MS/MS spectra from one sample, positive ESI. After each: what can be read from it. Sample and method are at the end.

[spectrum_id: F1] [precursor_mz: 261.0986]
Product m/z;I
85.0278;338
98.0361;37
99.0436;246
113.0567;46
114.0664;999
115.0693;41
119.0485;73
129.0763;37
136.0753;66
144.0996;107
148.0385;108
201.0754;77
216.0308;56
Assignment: Candidate ion formulas, none certain: C12H13N4O3+ (score 0.86, explains 61%). The first would be C12H12N4O3 as [M+H]+. If C12H13N4O3+: main product ions: 148.0385 C8H6NO2+, 136.0753 C8H10NO+, 119.0485 C8H7O+, 114.0664 C4H8N3O+, 99.0436 C5H7O2+, 85.0278 C4H5O2+. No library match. RT = 22 s

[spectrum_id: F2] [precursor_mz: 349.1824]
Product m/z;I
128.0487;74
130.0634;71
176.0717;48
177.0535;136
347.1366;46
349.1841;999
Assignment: Tentative composition C14H30NaO8+. Another ion of the same compound would help confirm this. RT = 159 s

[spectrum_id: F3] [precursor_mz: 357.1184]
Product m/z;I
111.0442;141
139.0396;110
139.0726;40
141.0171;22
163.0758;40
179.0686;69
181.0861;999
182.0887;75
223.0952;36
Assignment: Ion C16H21O9+, likely [M+H]+ of C16H20O9; structure open. Likely class: Organooxygen compounds. RT = 172 s.
Peaks: m/z 111.0442 C6H7O2+; m/z 139.0396 C7H7O3+; m/z 181.0861 C10H13O3+

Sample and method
Species: Homo sapiens
MS platform: maXis
Method: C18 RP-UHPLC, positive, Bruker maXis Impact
Treatment: after probiotic supplement
Material: urine
Clinical group: pregnant
Project: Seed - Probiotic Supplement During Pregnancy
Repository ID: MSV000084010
